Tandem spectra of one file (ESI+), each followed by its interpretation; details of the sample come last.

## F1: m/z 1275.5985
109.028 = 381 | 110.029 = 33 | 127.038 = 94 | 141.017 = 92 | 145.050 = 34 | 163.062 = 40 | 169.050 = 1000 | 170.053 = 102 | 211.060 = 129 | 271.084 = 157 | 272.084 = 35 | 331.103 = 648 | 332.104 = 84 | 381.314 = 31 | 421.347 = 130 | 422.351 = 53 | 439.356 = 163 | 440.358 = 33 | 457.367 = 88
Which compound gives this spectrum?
[M+H]+ of C61H94O28; probably Soyasaponin Af, CC(=O)OCC1OC(OC2C(O)COC(OC3C(O)C(C)(C)CC4C5=CCC6C7(C)CCC(OC8OC(C(=O)O)C(O)C(O)C8OC8OC(CO)C(O)C(O)C8O)C(C)(CO)C7CCC6(C)C5(C)CCC43C)C2O)C(OC(C)=O)C(OC(C)=O)C1OC(C)=O or a near isomer. Class: Organooxygen compounds. (p = 0.78). Retention 5.6 min.
Chance of each structure for C61H94O28 [M+H]+: 0.78 Soyasaponin Af, CC(=O)OCC1OC(OC2C(O)COC(OC3C(O)C(C)(C)CC4C5=CCC6C7(C)CCC(OC8OC(C(=O)O)C(O)C(O)C8OC8OC(CO)C(O)C(O)C8O)C(C)(CO)C7CCC6(C)C5(C)CCC43C)C2O)C(OC(C)=O)C(OC(C)=O)C1OC(C)=O; 0.22 something else
Annotated peaks: 109.028 C6H5O2+; 127.038 C6H7O3+; 141.017 C6H5O4+; 169.050 C8H9O4+; 211.060 C10H11O5+; 421.347 C30H45O+; 439.356 C30H47O2+; 457.367 C30H49O3+

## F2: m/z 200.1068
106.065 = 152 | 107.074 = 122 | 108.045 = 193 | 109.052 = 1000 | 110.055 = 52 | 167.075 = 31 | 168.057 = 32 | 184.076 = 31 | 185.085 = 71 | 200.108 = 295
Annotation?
[M+H]+ of C13H13NO; a weak lead is 3-(4-methylanilino)phenol, Cc1ccc(Nc2cccc(O)c2)cc1 or something close to it. Class: Benzene and substituted derivatives. (p = 0.51). Retention 5.6 min.
Annotated peaks: 106.065 C7H8N+ (C6H6O lost); 108.045 C6H6NO+ (C7H8 lost); 109.052 C6H7NO+•; 200.108 precursor

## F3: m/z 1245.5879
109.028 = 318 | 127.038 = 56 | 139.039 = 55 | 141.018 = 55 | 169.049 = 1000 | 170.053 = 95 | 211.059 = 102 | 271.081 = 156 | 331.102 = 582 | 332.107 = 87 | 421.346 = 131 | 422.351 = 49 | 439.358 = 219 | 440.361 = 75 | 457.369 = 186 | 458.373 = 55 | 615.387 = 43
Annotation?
[M+H]+ of C60H92O27; a weak lead is Soyasaponin Ah, CC(=O)OCC1OC(OC2C(O)COC(OC3C(O)C(C)(C)CC4C5=CCC6C7(C)CCC(OC8OC(C(=O)O)C(O)C(O)C8OC8OCC(O)C(O)C8O)C(C)(CO)C7CCC6(C)C5(C)CCC43C)C2O)C(OC(C)=O)C(OC(C)=O)C1OC(C)=O or something close to it. Class: Prenol lipids. (p = 0.69). Retention 5.6 min.
Chance of each structure for C60H92O27 [M+H]+: 0.69 Soyasaponin Ah, CC(=O)OCC1OC(OC2C(O)COC(OC3C(O)C(C)(C)CC4C5=CCC6C7(C)CCC(OC8OC(C(=O)O)C(O)C(O)C8OC8OCC(O)C(O)C8O)C(C)(CO)C7CCC6(C)C5(C)CCC43C)C2O)C(OC(C)=O)C(OC(C)=O)C1OC(C)=O; 0.31 something else
Annotated peaks: 109.028 C6H5O2+; 127.038 C6H7O3+; 139.039 C7H7O3+; 141.018 C6H5O4+; 169.049 C8H9O4+; 211.059 C10H11O5+; 271.081 C12H15O7+; 331.102 C14H19O9+; 421.346 C30H45O+; 439.358 C30H47O2+

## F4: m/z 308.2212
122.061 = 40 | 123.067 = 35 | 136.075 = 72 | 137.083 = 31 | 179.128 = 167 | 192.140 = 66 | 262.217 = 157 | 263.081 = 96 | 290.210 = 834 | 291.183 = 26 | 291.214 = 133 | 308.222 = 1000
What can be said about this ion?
Ion formula C18H30NO3+; adduct and structure open. A better scan would help confirm this. (p = 0.97). Retention 4.7 min.
Annotated peaks: 136.075 C8H10NO+; 290.210 C18H28NO2+ (H2O lost); 308.222 precursor

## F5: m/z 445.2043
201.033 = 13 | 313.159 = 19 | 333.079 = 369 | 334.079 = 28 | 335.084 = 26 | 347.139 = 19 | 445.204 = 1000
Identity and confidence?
[M+Na]+ of C19H34O10; a weak lead is 1-Octen-3-yl primeveroside, C=CC(CCCCC)OC1OC(COC2OCC(O)C(O)C2O)C(O)C(O)C1O or something close to it. Class: Fatty Acyls. (p = 0.62). Retention 4.3 min.
Chance of each structure for C19H34O10 [M+Na]+: 0.33 1-Octen-3-yl primeveroside, C=CC(CCCCC)OC1OC(COC2OCC(O)C(O)C2O)C(O)C(O)C1O; 0.67 something else
Annotated peaks: 333.079 C11H18NaO10+; 445.204 precursor

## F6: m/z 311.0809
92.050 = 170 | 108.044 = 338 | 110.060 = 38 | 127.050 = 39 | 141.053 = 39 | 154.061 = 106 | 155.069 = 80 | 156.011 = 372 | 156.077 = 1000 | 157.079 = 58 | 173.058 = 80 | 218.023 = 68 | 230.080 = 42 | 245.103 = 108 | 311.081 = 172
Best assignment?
Likely Sulfadimethoxine, COc1cc(NS(=O)(=O)c2ccc(N)cc2)nc(OC)n1 (C12H14N4O4S, [M+H]+). Class: Benzene and substituted derivatives. (p = 0.79). Retention 4.4 min.
Chance of each structure for C12H14N4O4S [M+H]+: 0.79 Sulfadimethoxine, COc1cc(NS(=O)(=O)c2ccc(N)cc2)nc(OC)n1; 0.09 sulphamoprine, COc1cc(OC)nc(NS(=O)(=O)c2ccc(N)cc2)n1; 0.05 Sulfadoxine, COc1ncnc(NS(=O)(=O)c2ccc(N)cc2)c1OC; 0.07 something else
Annotated peaks: 92.050 C6H6N+ (piece *c1ccc(N)cc1); 108.044 C6H6NO+; 154.061 C6H8N3O2+ (piece *Nc1cc(OC)nc(OC)n1); 156.011 C6H6NO2S+ (piece *S(=O)(=O)c1ccc(N)cc1); 156.077 C6H10N3O2+ (piece *Nc1cc(OC)nc(OC)n1); 218.023 C6H8N3O4S+ (piece *S(=O)(=O)Nc1cc(OC)nc(OC)n1); 245.103 C12H13N4O2+ (H2O2S lost); 311.081 precursor

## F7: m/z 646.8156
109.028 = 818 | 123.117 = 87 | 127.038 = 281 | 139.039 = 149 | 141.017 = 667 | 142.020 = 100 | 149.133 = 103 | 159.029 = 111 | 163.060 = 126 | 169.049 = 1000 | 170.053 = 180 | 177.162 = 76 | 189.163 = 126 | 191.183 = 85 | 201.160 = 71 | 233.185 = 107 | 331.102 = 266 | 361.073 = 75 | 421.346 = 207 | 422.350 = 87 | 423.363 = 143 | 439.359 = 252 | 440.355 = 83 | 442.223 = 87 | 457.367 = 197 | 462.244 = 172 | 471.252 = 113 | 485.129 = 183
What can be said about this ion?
Small ions: 149.133 C11H17+, 139.039 C7H7O3+, 123.117 C9H15+. Retention 5.6 min.

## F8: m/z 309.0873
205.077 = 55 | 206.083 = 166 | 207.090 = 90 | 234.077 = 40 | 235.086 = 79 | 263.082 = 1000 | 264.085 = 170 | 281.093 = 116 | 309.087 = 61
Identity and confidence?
Likely Flazin, O=C(O)c1cc2c([nH]c3ccccc32)c(-c2ccc(CO)o2)n1 (C17H12N2O4, [M+H]+). Class: Harmala alkaloids. (p = 0.81). Retention 4.6 min.
Chance of each structure for C17H12N2O4 [M+H]+: 0.81 Flazin, O=C(O)c1cc2c([nH]c3ccccc32)c(-c2ccc(CO)o2)n1; 0.19 something else
Annotated peaks: 206.083 C14H10N2+•; 207.090 C14H11N2+; 235.086 C15H11N2O+ (C2H2O3 lost); 263.082 C16H11N2O2+ (CH2O2 lost); 281.093 C16H13N2O3+ (CO lost); 309.087 precursor

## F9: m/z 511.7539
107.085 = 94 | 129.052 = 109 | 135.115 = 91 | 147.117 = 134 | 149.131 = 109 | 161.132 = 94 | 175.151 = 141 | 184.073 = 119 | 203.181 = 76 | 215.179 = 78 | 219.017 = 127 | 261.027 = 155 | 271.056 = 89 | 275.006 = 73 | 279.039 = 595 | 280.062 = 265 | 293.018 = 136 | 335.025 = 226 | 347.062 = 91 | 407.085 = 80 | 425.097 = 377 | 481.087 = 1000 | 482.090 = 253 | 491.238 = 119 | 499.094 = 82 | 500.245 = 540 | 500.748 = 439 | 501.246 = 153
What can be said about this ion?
Small ions: 161.132 C12H17+, 147.117 C11H15+, 107.085 C8H11+. Retention 5.8 min.

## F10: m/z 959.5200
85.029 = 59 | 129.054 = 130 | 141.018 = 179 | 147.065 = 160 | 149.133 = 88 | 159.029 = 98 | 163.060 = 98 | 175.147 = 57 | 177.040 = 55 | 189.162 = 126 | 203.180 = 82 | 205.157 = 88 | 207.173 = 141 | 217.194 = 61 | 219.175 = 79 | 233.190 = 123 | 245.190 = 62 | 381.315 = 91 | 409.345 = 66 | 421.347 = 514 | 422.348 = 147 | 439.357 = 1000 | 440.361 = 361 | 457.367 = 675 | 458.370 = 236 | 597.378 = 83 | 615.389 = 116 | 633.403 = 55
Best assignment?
[M+H]+ of C48H78O19; a weak lead is CC1OC(OC2C(OC3C(OC4CCC5(C)C(CCC6(C)C5CC=C5C7CC(C)(CO)CC(O)C7(C)CCC56C)C4(C)CO)OC(C(=O)O)C(O)C3O)OC(CO)C(O)C2O)C(O)C(O)C1O or something close to it. (p = 0.53). Retention 4.9 min.
Chance of each structure for C48H78O19 [M+H]+: 0.26 CC1OC(OC2C(OC3C(OC4CCC5(C)C(CCC6(C)C5CC=C5C7CC(C)(CO)CC(O)C7(C)CCC56C)C4(C)CO)OC(C(=O)O)C(O)C3O)OC(CO)C(O)C2O)C(O)C(O)C1O; 0.11 soyasaponin A3, CC1OC(OC2C(OC3C(OC4CCC5(C)C(CCC6(C)C5CC=C5C7CC(C)(C)C(O)C(O)C7(C)CCC56C)C4(C)CO)OC(C(=O)O)C(O)C3O)OC(CO)C(O)C2O)C(O)C(O)C1O; 0.05 CC1OC(OC2C(OC3C(OC4CCC5(C)C(CCC6(C)C5CC=C5C7CC(C)(CO)C(C)C(O)C7(C)CCC56C)C4CO)OC(C(=O)O)C(O)C3O)OC(CO)C(O)C2O)C(O)C(O)C1O; 0.58 something else
Annotated peaks: 85.029 C4H5O2+; 129.054 C6H9O3+; 141.018 C6H5O4+; 147.065 C6H11O4+; 149.133 C11H17+; 159.029 C6H7O5+; 163.060 C6H11O5+; 175.147 C13H19+; 177.040 C6H9O6+; 189.162 C14H21+; 203.180 C15H23+; 205.157 C14H21O+; 207.173 C14H23O+; 217.194 C16H25+; 219.175 C15H23O+; 233.190 C16H25O+; 245.190 C17H25O+; 381.315 C27H41O+; 409.345 C29H45O+; 421.347 C30H45O+; 439.357 C30H47O2+; 457.367 C30H49O3+; 597.378 C36H53O7+; 615.389 C36H55O8+; 633.403 C29H61O14+

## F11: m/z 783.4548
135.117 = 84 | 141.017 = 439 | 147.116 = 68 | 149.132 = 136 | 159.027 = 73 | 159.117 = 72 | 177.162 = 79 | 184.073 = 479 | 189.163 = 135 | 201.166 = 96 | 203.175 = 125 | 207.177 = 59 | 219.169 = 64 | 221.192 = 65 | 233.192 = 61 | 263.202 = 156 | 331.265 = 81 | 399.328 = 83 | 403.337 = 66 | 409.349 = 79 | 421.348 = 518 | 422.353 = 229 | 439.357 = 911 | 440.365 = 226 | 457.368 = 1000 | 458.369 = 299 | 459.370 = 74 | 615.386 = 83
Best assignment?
Small ions: 159.117 C12H15+, 149.132 C11H17+, 147.116 C11H15+, 135.117 C10H15+. Retention 5.6 min.

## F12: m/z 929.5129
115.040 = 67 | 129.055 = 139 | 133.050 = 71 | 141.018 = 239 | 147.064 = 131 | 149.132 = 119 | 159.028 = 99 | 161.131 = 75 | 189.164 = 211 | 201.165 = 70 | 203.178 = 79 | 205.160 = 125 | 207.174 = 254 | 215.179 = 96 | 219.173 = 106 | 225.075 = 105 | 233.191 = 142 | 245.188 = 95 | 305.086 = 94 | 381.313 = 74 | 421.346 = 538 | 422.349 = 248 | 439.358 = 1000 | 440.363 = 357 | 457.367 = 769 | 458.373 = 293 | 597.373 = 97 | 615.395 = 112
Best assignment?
Likely formula C47H76O18 ([M+H]+, ion C47H77O18+). Class: Prenol lipids. (p = 0.98). Retention 5.0 min.
Chance of each structure for C47H76O18 [M+H]+: 0.28 CC1OC(OC2C(OC3C(OC4CCC5(C)C(CCC6(C)C5CC=C5C7CC(C)(CO)CC(O)C7(C)CCC56C)C4(C)CO)OC(C(=O)O)C(O)C3O)OCC(O)C2O)C(O)C(O)C1O; 0.03 CC1OC(OC2C(OC3C(OC4CCC5(C)C(CCC6(C)C5CC=C5C7CC(C)(C)C(O)C(O)C7(C)CCC56C)C4(C)CO)OC(C(=O)O)C(O)C3O)OCC(O)C2O)C(O)C(O)C1O; 0.69 something else
Annotated peaks: 129.055 C6H9O3+; 133.050 C5H9O4+; 141.018 C6H5O4+; 147.064 C6H11O4+; 149.132 C11H17+; 159.028 C6H7O5+; 161.131 C12H17+; 189.164 C14H21+; 203.178 C15H23+; 207.174 C14H23O+; 215.179 C16H23+; 225.075 C11H13O5+; 233.191 C16H25O+; 245.188 C17H25O+; 305.086 C12H17O9+; 381.313 C27H41O+; 421.346 C30H45O+; 439.358 C30H47O2+; 457.367 C30H49O3+; 458.373 C30H50O3+•; 615.395 C29H59O13+

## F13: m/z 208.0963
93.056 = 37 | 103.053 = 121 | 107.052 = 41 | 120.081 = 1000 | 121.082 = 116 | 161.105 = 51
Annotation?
[M+H]+ of C11H13NO3; best candidate, uncertain: N-acetylphenylalanine, CC(=O)NC(Cc1ccccc1)C(=O)O. Class: Carboxylic acids and derivatives. A better scan would help confirm this. (p = 0.69). Retention 3.4 min.
Chance of each structure for C11H13NO3 [M+H]+: 0.69 N-acetylphenylalanine, CC(=O)NC(Cc1ccccc1)C(=O)O; 0.31 something else
Annotated peaks: 103.053 C8H7+; 120.081 C8H10N+ (C3H4O3 lost)

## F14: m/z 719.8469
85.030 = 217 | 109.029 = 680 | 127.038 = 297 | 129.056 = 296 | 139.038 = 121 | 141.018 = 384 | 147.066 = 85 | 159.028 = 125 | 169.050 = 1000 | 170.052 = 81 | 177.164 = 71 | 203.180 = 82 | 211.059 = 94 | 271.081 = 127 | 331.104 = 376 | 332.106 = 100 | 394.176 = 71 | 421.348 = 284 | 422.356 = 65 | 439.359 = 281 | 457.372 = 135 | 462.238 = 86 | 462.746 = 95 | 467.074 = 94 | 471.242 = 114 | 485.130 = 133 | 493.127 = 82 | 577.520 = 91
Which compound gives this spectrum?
Small ions: 141.018 C6H5O4+. Retention 5.4 min.

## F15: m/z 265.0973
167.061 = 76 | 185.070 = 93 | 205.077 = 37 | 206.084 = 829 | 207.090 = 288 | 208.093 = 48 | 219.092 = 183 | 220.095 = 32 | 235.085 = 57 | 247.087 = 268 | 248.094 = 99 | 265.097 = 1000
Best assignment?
Likely Perlolyrine, OCc1ccc(-c2nccc3c2[nH]c2ccccc23)o1 (C16H12N2O2, [M+H]+). (p = 0.74). Retention 3.9 min.
Chance of each structure for C16H12N2O2 [M+H]+: 0.74 Perlolyrine, OCc1ccc(-c2nccc3c2[nH]c2ccccc23)o1; 0.26 something else
Annotated peaks: 185.070 C11H9N2O+ (C5H4O lost); 206.084 C14H10N2+•; 219.092 C15H11N2+ (CH2O2 lost); 235.085 C15H11N2O+ (CH2O lost); 247.087 C16H11N2O+ (H2O lost); 248.094 C16H12N2O+•; 265.097 precursor

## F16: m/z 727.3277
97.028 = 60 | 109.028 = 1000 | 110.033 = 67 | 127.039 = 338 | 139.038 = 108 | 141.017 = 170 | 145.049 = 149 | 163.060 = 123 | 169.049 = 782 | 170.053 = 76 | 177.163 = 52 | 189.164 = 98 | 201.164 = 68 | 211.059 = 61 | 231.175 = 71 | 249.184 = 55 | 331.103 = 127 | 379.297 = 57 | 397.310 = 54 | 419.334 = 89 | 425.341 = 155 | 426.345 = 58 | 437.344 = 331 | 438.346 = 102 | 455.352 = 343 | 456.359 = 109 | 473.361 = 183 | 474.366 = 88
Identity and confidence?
Small ions: 127.039 C6H7O3+, 109.028 C6H5O2+, 97.028 C5H5O2+. Retention 5.1 min.

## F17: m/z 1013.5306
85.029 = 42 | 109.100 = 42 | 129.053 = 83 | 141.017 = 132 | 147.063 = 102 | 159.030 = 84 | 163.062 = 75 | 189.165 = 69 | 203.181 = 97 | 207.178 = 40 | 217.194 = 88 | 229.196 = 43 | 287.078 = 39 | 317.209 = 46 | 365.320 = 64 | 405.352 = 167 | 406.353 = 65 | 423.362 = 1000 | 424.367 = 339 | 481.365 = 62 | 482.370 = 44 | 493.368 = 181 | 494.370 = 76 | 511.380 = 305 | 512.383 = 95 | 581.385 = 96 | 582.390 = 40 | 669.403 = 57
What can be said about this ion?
Likely formula C51H80O20 ([M+H]+, ion C51H81O20+). Class: Prenol lipids. (p = 0.80). Retention 5.9 min.
Chance of each structure for C51H80O20 [M+H]+: 0.45 CC1OC(OC2C(OC3C(OC4CCC5(C)C(CCC6(C)C5CC=C5C7CC(C)(C)CC(OC=CC(=O)O)C7(C)CCC56C)C4(C)CO)OC(C(=O)O)C(O)C3O)OC(CO)C(O)C2O)C(O)C(O)C1O; 0.55 something else
Annotated peaks: 85.029 C4H5O2+; 109.100 C8H13+; 129.053 C6H9O3+; 141.017 C6H5O4+; 217.194 C16H25+; 317.209 C20H29O3+; 365.320 C27H41+; 405.352 C30H45+; 423.362 C30H47O+; 481.365 C32H49O3+; 493.368 C33H49O3+; 511.380 C26H55O9+; 581.385 C29H57O11+; 669.403 C32H61O14+

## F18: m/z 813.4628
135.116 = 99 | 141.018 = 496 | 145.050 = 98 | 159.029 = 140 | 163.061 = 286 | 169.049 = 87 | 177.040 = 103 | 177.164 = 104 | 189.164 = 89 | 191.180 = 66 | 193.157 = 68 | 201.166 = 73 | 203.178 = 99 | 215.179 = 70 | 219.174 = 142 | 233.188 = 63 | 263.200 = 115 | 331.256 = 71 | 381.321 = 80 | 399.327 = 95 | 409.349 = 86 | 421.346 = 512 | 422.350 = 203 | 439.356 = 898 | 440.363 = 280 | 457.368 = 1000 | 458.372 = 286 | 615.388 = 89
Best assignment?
[M+H]+ of C42H68O15; a weak lead is Kudzusaponin SA1, CC1(C)CC2C3=CCC4C5(C)CCC(OC6OC(C(=O)O)C(O)C(O)C6OC6OC(CO)C(O)C(O)C6O)C(C)(CO)C5CCC4(C)C3(C)CCC2(C)C(O)C1O or something close to it. (p = 0.52). Retention 5.5 min.
Chance of each structure for C42H68O15 [M+H]+: 0.35 Kudzusaponin SA1, CC1(C)CC2C3=CCC4C5(C)CCC(OC6OC(C(=O)O)C(O)C(O)C6OC6OC(CO)C(O)C(O)C6O)C(C)(CO)C5CCC4(C)C3(C)CCC2(C)C(O)C1O; 0.04 CC1(CO)CCC2(CO)C(O)CC3(C)C(=CCC4C5(C)CCC(OC6OC(C(=O)O)C(O)C(OC7OC(CO)C(O)C(O)C7O)C6O)C(C)(C)C5CCC43C)C2C1; 0.04 CC1(CO)CC(O)C2(C)CCC3(C)C(=CCC4C5(C)CCC(OC6OC(C(=O)O)C(O)C(O)C6OC6OC(CO)C(O)C(O)C6O)C(C)(CO)C5CCC43C)C2C1; 0.57 something else
Annotated peaks: 135.116 C10H15+; 141.018 C6H5O4+; 145.050 C6H9O4+; 159.029 C6H7O5+; 169.049 C8H9O4+; 177.040 C6H9O6+; 177.164 C13H21+; 189.164 C14H21+; 191.180 C14H23+; 193.157 C13H21O+; 203.178 C15H23+; 215.179 C16H23+; 219.174 C15H23O+; 233.188 C16H25O+; 263.200 C17H27O2+; 421.346 C30H45O+; 439.356 C30H47O2+; 440.363 C30H48O2+•; 457.368 C30H49O3+; 615.388 C36H55O8+

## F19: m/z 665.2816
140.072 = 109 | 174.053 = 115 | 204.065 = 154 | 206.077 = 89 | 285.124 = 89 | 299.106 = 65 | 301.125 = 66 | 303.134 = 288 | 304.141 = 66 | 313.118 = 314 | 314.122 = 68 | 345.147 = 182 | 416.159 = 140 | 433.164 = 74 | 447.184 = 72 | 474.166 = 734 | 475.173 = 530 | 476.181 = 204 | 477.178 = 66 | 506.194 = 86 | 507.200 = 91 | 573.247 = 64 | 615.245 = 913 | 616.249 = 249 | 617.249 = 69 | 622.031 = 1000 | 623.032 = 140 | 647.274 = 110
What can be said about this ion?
Likely formula C34H40N4O10 ([M+H]+, ion C34H41N4O10+). Class: Tetrapyrroles and derivatives. (p = 0.91). Retention 4.2 min.
Annotated peaks: 204.065 C11H10NO3+; 206.077 C6H12N3O5+; 299.106 C21H15O2+; 303.134 C16H19N2O4+; 313.118 C17H17N2O4+; 345.147 C23H21O3+; 416.159 C24H22N3O4+; 433.164 C26H25O6+; 447.184 C21H27N4O7+; 475.173 C28H27O7+; 476.181 C26H26N3O6+; 506.194 C32H28NO5+; 507.200 C29H31O8+; 615.245 C33H35N4O8+ (CH6O2 lost)

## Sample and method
Source given for the study: food metagenome
Mass spectrometer: maXis
Method: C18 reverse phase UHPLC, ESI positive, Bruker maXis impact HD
Food category: food_source_plant
Material: Soybean_derived_products
Extract: ethanol-water (19:1)
Setting: solid material, frozen
Dataset: GFOP - Food - Beverage - Data set 1
Repository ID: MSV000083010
